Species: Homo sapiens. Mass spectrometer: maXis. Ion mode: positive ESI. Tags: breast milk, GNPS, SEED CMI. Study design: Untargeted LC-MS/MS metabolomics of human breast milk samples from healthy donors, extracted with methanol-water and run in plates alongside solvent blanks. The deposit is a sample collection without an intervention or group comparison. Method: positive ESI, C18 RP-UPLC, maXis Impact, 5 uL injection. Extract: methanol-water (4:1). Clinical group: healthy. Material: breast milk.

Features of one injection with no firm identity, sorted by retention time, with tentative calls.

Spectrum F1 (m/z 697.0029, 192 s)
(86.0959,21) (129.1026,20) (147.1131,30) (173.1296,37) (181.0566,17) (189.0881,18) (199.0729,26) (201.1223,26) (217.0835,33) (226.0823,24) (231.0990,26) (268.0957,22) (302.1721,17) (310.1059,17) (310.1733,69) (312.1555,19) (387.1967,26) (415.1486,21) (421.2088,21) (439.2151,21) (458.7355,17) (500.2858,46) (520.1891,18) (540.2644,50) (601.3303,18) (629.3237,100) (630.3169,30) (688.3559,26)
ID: Small ions: 147.1131 C6H15N2O2+, 129.1026 C6H13N2O+, 86.0959 C5H12N+. Commonly read as 86.0959 (leucine or isoleucine immonium), though other structures fit.

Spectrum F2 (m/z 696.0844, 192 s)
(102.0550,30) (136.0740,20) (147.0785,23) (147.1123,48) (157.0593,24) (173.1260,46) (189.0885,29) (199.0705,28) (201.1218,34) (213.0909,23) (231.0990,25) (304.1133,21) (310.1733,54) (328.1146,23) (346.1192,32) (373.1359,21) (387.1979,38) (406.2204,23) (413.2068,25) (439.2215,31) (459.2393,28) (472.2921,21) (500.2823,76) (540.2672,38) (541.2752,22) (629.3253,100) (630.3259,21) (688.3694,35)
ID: Small ions: 147.1123 C6H15N2O2+, 102.0550 C4H8NO2+.

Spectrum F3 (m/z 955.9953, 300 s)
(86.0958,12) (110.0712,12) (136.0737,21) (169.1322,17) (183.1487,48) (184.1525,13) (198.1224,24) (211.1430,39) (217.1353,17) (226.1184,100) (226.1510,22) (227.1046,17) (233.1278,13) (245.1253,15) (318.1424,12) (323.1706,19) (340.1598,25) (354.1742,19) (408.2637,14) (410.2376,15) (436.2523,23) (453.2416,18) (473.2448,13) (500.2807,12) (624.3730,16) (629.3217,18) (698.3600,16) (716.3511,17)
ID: Small ions: 110.0712 C5H8N3+, 86.0958 C5H12N+.

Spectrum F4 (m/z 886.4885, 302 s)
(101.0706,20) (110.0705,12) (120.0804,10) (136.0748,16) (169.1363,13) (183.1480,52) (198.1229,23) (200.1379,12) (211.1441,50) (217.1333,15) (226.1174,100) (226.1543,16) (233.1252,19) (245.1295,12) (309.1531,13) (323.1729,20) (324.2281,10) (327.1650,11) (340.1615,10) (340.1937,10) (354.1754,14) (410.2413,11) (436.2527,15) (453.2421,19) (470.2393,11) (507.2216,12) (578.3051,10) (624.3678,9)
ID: Small ions: 120.0804 C8H10N+, 110.0705 C5H8N3+, 101.0706 C4H9N2O+.

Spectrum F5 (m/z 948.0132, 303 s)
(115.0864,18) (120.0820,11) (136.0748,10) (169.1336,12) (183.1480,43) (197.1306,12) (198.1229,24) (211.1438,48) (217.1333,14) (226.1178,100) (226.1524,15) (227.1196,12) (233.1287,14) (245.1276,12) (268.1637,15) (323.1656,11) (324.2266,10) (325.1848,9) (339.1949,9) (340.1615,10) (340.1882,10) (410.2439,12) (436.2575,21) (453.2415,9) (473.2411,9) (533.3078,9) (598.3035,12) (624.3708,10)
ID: Small ions: 169.1336 C9H17N2O+, 115.0864 C5H11N2O+.

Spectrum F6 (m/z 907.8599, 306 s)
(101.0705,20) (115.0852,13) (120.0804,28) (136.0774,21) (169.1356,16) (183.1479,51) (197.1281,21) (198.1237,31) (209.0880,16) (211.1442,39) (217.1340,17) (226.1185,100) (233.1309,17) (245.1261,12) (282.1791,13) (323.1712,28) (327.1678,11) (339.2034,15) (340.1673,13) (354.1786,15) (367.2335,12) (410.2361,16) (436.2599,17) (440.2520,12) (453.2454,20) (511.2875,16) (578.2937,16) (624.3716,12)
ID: Small ions: 120.0804 C8H10N+, 101.0705 C4H9N2O+. Commonly read as 120.0804 (phenylalanine immonium), though other structures fit.

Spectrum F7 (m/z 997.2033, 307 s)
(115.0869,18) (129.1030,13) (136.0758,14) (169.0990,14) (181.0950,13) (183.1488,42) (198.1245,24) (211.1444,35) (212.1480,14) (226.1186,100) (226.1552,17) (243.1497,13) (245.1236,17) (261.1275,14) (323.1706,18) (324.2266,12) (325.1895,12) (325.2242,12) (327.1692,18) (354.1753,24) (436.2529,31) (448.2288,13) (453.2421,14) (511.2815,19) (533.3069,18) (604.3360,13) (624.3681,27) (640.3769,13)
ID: Small ions: 136.0758 C8H10NO+, 129.1030 C6H13N2O+, 115.0869 C5H11N2O+.

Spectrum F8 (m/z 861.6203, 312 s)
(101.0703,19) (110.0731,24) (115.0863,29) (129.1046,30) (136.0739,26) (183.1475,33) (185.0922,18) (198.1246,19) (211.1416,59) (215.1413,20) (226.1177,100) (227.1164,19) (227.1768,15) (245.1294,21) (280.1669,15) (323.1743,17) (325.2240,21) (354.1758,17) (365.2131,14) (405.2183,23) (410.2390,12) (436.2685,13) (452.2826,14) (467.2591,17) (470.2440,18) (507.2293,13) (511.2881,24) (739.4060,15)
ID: Small ions: 115.0863 C5H11N2O+, 101.0703 C4H9N2O+.

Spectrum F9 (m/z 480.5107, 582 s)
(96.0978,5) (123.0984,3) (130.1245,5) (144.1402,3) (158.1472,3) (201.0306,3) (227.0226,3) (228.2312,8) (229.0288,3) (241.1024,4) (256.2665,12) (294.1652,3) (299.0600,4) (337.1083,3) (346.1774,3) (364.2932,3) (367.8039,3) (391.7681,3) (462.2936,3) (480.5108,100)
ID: Best ion formula, uncertain: C32H66NO+. This scan alone may not settle the call.
